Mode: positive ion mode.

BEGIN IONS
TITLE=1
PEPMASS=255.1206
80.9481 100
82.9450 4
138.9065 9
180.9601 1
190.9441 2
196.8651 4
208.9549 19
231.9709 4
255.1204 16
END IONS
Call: Ion formula C11H20NaO5+; adduct and structure open. This ion alone may not settle the call. Some main peaks are unassigned, so the spectrum may be mixed. It comes off at 37 s.

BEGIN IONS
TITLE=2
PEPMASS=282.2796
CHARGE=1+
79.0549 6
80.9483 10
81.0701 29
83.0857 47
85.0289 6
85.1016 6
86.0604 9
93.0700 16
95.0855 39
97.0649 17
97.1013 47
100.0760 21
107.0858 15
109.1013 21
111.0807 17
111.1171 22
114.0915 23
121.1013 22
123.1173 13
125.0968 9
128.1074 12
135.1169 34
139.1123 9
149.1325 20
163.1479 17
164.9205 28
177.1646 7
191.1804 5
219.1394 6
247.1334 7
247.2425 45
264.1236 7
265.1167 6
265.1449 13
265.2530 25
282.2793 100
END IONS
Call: A weak lead: FA 18:1 amide, C18H35NO, [M+H]+. It comes off at 52 s.
Peaks:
  m/z 79.0549 C6H7+
  m/z 81.0701 C6H9+
  m/z 83.0857 C6H11+
  m/z 85.1016 C6H13+
  m/z 86.0604 C4H8NO+
  m/z 93.0700 C7H9+
  m/z 95.0855 C7H11+
  m/z 97.0649 C6H9O+
  m/z 97.1013 C7H13+
  m/z 100.0760 C5H10NO+
  m/z 107.0858 C8H11+
  m/z 109.1013 C8H13+
  m/z 111.0807 C7H11O+
  m/z 111.1171 C8H15+
  m/z 114.0915 C6H12NO+
  m/z 121.1013 C9H13+
  m/z 123.1173 C9H15+
  m/z 125.0968 C8H13O+
  m/z 128.1074 C7H14NO+
  m/z 135.1169 C10H15+
  m/z 139.1123 C9H15O+
  m/z 149.1325 C11H17+
  m/z 247.2425 C18H31+
  m/z 265.2530 C18H33O+
  m/z 282.2793 C18H36NO+ (precursor)

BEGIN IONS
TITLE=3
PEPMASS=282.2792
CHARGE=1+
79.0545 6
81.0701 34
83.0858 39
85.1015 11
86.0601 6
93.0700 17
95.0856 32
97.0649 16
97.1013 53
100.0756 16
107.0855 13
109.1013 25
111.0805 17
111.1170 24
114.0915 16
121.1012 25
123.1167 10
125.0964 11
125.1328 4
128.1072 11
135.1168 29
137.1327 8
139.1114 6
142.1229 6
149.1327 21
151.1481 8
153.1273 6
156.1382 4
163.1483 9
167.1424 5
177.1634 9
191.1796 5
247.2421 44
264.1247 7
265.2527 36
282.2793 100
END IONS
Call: A weak lead: FA 18:1 amide, C18H35NO, [M+H]+. It comes off at 4 s.
Peaks:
  m/z 79.0545 C6H7+
  m/z 81.0701 C6H9+
  m/z 83.0858 C6H11+
  m/z 85.1015 C6H13+
  m/z 86.0601 C4H8NO+
  m/z 93.0700 C7H9+
  m/z 95.0856 C7H11+
  m/z 97.0649 C6H9O+
  m/z 97.1013 C7H13+
  m/z 100.0756 C5H10NO+
  m/z 107.0855 C8H11+
  m/z 109.1013 C8H13+
  m/z 111.0805 C7H11O+
  m/z 111.1170 C8H15+
  m/z 114.0915 C6H12NO+
  m/z 121.1012 C9H13+
  m/z 123.1167 C9H15+
  m/z 125.0964 C8H13O+
  m/z 125.1328 C9H17+
  m/z 128.1072 C7H14NO+
  m/z 135.1168 C10H15+
  m/z 137.1327 C10H17+
  m/z 139.1114 C9H15O+
  m/z 142.1229 C8H16NO+
  m/z 149.1327 C11H17+
  m/z 151.1481 C11H19+
  m/z 153.1273 C10H17O+
  m/z 156.1382 C9H18NO+
  m/z 167.1424 C11H19O+
  m/z 247.2421 C18H31+
  m/z 265.2527 C18H33O+
  m/z 282.2793 C18H36NO+ (precursor)

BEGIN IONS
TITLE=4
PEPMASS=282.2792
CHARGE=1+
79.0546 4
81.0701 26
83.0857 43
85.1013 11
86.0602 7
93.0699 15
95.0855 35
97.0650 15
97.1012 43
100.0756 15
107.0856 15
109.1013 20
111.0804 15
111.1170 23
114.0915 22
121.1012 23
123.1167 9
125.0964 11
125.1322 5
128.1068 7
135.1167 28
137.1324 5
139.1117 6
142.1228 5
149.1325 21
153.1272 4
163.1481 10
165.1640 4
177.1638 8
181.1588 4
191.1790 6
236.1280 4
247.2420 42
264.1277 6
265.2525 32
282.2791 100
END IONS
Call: A weak lead: FA 18:1 amide, C18H35NO, [M+H]+. It comes off at 26 s.
Peaks:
  m/z 79.0546 C6H7+
  m/z 81.0701 C6H9+
  m/z 83.0857 C6H11+
  m/z 85.1013 C6H13+
  m/z 86.0602 C4H8NO+
  m/z 93.0699 C7H9+
  m/z 95.0855 C7H11+
  m/z 97.0650 C6H9O+
  m/z 97.1012 C7H13+
  m/z 100.0756 C5H10NO+
  m/z 107.0856 C8H11+
  m/z 109.1013 C8H13+
  m/z 111.0804 C7H11O+
  m/z 111.1170 C8H15+
  m/z 114.0915 C6H12NO+
  m/z 121.1012 C9H13+
  m/z 123.1167 C9H15+
  m/z 125.0964 C8H13O+
  m/z 125.1322 C9H17+
  m/z 128.1068 C7H14NO+
  m/z 135.1167 C10H15+
  m/z 137.1324 C10H17+
  m/z 139.1117 C9H15O+
  m/z 142.1228 C8H16NO+
  m/z 149.1325 C11H17+
  m/z 153.1272 C10H17O+
  m/z 165.1640 C12H21+
  m/z 181.1588 C12H21O+
  m/z 247.2420 C18H31+
  m/z 265.2525 C18H33O+
  m/z 282.2791 C18H36NO+ (precursor)

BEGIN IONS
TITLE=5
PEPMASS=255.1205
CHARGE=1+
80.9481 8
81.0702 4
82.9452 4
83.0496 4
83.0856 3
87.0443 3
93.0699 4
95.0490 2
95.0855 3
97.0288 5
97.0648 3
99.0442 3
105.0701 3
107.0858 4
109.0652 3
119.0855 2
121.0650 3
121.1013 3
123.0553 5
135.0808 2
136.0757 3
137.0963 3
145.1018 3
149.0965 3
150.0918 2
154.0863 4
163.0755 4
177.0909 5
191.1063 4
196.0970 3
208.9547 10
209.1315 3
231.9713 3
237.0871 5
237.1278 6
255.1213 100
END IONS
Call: Likely formula C11H20O5 ([M+Na]+, ion C11H20NaO5+). This ion alone may not settle the call. It comes off at 53 s.
Peaks:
  m/z 81.0702 C6H9+
  m/z 83.0496 C5H7O+
  m/z 83.0856 C6H11+
  m/z 87.0443 C4H7O2+
  m/z 93.0699 C7H9+
  m/z 95.0490 C6H7O+
  m/z 95.0855 C7H11+
  m/z 97.0288 C5H5O2+
  m/z 97.0648 C6H9O+
  m/z 99.0442 C5H7O2+
  m/z 105.0701 C8H9+
  m/z 107.0858 C8H11+
  m/z 109.0652 C7H9O+
  m/z 119.0855 C9H11+
  m/z 121.0650 C8H9O+
  m/z 121.1013 C9H13+
  m/z 135.0808 C9H11O+
  m/z 137.0963 C9H13O+
  m/z 149.0965 C10H13O+
  m/z 163.0755 C10H11O2+
  m/z 177.0909 C11H13O2+
  m/z 255.1213 C11H20NaO5+ (precursor)

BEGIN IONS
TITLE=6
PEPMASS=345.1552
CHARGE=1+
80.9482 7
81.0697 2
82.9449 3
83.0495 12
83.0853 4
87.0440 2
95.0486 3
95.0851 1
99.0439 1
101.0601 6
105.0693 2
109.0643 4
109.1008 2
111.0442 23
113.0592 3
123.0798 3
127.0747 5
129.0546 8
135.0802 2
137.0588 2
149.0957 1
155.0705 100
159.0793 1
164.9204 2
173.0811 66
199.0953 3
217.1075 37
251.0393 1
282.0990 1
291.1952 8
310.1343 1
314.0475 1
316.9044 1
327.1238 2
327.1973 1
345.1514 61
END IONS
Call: The ion at 173.0811 would be the monomer if this is a proton-bound dimer. Formula candidates: C16H25O8+ (69% of fragment height). By mass alone: 173.0811 C8H13O4+, 155.0705 C8H11O3+, 111.0442 C6H7O2+, 101.0601 C5H9O2+, 83.0495 C5H7O+. It comes off at 51 s.

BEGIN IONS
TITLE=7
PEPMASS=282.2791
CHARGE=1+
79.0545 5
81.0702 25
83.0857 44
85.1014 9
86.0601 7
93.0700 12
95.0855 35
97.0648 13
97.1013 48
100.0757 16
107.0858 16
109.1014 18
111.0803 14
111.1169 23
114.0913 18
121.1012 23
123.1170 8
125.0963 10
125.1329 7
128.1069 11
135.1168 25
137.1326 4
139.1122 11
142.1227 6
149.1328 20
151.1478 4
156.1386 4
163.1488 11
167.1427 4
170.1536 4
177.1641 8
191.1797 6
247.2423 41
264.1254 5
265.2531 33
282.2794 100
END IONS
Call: A weak lead: FA 18:1 amide, C18H35NO, [M+H]+. It comes off at 15 s.
Peaks:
  m/z 79.0545 C6H7+
  m/z 81.0702 C6H9+
  m/z 83.0857 C6H11+
  m/z 85.1014 C6H13+
  m/z 86.0601 C4H8NO+
  m/z 93.0700 C7H9+
  m/z 95.0855 C7H11+
  m/z 97.0648 C6H9O+
  m/z 97.1013 C7H13+
  m/z 100.0757 C5H10NO+
  m/z 107.0858 C8H11+
  m/z 109.1014 C8H13+
  m/z 111.0803 C7H11O+
  m/z 111.1169 C8H15+
  m/z 114.0913 C6H12NO+
  m/z 121.1012 C9H13+
  m/z 123.1170 C9H15+
  m/z 125.0963 C8H13O+
  m/z 125.1329 C9H17+
  m/z 128.1069 C7H14NO+
  m/z 135.1168 C10H15+
  m/z 137.1326 C10H17+
  m/z 139.1122 C9H15O+
  m/z 142.1227 C8H16NO+
  m/z 149.1328 C11H17+
  m/z 151.1478 C11H19+
  m/z 156.1386 C9H18NO+
  m/z 167.1427 C11H19O+
  m/z 170.1536 C10H20NO+
  m/z 247.2423 C18H31+
  m/z 265.2531 C18H33O+
  m/z 282.2794 C18H36NO+ (precursor)

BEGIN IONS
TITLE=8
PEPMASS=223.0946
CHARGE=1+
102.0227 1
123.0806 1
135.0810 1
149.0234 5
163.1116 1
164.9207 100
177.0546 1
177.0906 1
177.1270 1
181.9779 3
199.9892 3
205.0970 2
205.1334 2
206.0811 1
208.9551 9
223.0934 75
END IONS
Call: Ion formula C10H16NaO4+; adduct and structure open. This ion alone may not settle the call. Some main peaks are unassigned, so the spectrum may be mixed. It comes off at 49 s.

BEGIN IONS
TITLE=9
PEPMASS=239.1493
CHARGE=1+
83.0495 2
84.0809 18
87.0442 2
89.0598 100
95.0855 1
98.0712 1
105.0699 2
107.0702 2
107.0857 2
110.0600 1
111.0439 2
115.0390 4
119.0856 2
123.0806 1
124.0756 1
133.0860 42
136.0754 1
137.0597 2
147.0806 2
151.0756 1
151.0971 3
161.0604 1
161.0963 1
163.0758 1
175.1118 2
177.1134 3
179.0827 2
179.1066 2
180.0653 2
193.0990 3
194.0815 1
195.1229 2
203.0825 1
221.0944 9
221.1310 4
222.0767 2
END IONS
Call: By mass alone: 133.0860 C6H13O3+, 89.0598 C4H9O2+, 84.0809 C5H10N+. It comes off at 55 s.

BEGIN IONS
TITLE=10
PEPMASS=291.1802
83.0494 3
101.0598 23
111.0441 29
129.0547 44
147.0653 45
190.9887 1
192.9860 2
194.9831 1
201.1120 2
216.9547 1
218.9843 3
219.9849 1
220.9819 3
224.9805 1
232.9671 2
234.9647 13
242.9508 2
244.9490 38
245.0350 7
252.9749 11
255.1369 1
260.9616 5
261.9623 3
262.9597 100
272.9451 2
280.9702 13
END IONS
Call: Likely formula C14H26O6 ([M+H]+, ion C14H27O6+). Some main peaks are unassigned, so the spectrum may be mixed. It comes off at 33 s.

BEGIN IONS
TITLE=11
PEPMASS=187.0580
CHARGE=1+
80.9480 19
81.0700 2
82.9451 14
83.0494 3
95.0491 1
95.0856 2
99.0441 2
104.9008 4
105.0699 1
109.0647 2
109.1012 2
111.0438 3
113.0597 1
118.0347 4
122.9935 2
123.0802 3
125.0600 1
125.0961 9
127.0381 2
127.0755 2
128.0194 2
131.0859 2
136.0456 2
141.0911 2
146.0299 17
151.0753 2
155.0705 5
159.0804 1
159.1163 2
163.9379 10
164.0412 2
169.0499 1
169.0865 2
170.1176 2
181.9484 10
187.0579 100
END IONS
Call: Ion formula probably C6H12NaO5+. This scan alone may not settle the call. It comes off at 48 s.

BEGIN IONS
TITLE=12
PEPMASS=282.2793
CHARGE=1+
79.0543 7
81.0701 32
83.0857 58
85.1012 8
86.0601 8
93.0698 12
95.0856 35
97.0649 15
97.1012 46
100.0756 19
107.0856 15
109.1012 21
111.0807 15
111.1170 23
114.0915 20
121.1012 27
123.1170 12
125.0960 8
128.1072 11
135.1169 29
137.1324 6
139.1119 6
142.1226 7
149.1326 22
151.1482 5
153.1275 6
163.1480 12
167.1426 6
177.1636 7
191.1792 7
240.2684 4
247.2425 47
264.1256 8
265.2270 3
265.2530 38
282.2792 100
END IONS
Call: A weak lead: FA 18:1 amide, C18H35NO, [M+H]+. It comes off at 21 s.
Peaks:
  m/z 79.0543 C6H7+
  m/z 81.0701 C6H9+
  m/z 83.0857 C6H11+
  m/z 85.1012 C6H13+
  m/z 86.0601 C4H8NO+
  m/z 93.0698 C7H9+
  m/z 95.0856 C7H11+
  m/z 97.0649 C6H9O+
  m/z 97.1012 C7H13+
  m/z 100.0756 C5H10NO+
  m/z 107.0856 C8H11+
  m/z 109.1012 C8H13+
  m/z 111.0807 C7H11O+
  m/z 111.1170 C8H15+
  m/z 114.0915 C6H12NO+
  m/z 121.1012 C9H13+
  m/z 123.1170 C9H15+
  m/z 125.0960 C8H13O+
  m/z 128.1072 C7H14NO+
  m/z 135.1169 C10H15+
  m/z 137.1324 C10H17+
  m/z 139.1119 C9H15O+
  m/z 142.1226 C8H16NO+
  m/z 149.1326 C11H17+
  m/z 151.1482 C11H19+
  m/z 153.1275 C10H17O+
  m/z 167.1426 C11H19O+
  m/z 240.2684 C16H34N+
  m/z 247.2425 C18H31+
  m/z 265.2530 C18H33O+
  m/z 282.2792 C18H36NO+ (precursor)

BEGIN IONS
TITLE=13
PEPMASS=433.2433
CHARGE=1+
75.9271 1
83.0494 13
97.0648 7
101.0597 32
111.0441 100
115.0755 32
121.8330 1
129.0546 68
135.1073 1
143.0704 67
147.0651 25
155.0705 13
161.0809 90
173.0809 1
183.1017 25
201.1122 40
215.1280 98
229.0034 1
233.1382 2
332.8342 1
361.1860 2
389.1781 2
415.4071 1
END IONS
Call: Likely formula C21H36O9 ([M+H]+, ion C21H37O9+). It comes off at 21 s.
Peaks:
  m/z 83.0494 C5H7O+
  m/z 97.0648 C6H9O+
  m/z 101.0597 C5H9O2+
  m/z 111.0441 C6H7O2+
  m/z 115.0755 C6H11O2+
  m/z 143.0704 C7H11O3+
  m/z 147.0651 C6H11O4+
  m/z 155.0705 C8H11O3+
  m/z 161.0809 C7H13O4+
  m/z 183.1017 C10H15O3+
  m/z 201.1122 C10H17O4+
  m/z 215.1280 C11H19O4+

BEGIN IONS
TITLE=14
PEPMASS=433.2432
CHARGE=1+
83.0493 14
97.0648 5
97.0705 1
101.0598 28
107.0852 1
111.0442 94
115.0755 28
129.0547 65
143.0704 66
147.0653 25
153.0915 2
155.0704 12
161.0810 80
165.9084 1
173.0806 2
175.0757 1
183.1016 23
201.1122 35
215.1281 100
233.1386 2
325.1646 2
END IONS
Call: Likely formula C21H36O9 ([M+H]+, ion C21H37O9+). It comes off at 16 s.
Peaks:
  m/z 83.0493 C5H7O+
  m/z 97.0648 C6H9O+
  m/z 101.0598 C5H9O2+
  m/z 111.0442 C6H7O2+
  m/z 115.0755 C6H11O2+
  m/z 143.0704 C7H11O3+
  m/z 147.0653 C6H11O4+
  m/z 155.0704 C8H11O3+
  m/z 161.0810 C7H13O4+
  m/z 183.1016 C10H15O3+
  m/z 201.1122 C10H17O4+
  m/z 215.1281 C11H19O4+

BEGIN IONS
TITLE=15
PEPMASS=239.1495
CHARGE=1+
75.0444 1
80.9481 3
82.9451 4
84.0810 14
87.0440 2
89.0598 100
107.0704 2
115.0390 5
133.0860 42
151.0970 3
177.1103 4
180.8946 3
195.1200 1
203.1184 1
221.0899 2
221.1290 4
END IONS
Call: By mass alone: 133.0860 C6H13O3+, 89.0598 C4H9O2+, 84.0810 C5H10N+. It comes off at 44 s.

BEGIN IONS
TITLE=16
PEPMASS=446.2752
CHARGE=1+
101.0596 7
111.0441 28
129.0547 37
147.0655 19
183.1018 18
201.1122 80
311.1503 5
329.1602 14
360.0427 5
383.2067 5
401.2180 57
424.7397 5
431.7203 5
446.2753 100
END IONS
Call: Ion formula probably C22H40NO8+. It comes off at 31 s.
Peaks:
  m/z 101.0596 C5H9O2+
  m/z 111.0441 C6H7O2+
  m/z 147.0655 C6H11O4+
  m/z 183.1018 C10H15O3+
  m/z 201.1122 C10H17O4+
  m/z 329.1602 C16H25O7+
  m/z 383.2067 C20H31O7+
  m/z 401.2180 C20H33O8+
  m/z 446.2753 C22H40NO8+ (precursor)

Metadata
Source given for the study: environmental samples
Acquired on: Q Exactive
Study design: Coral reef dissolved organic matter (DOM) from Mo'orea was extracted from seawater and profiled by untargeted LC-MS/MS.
Material: seawater DOM (PPL extract)
Method: Q Exactive LC-MS/MS, PPL extract
Setting: coral reef, Mo'orea
Title: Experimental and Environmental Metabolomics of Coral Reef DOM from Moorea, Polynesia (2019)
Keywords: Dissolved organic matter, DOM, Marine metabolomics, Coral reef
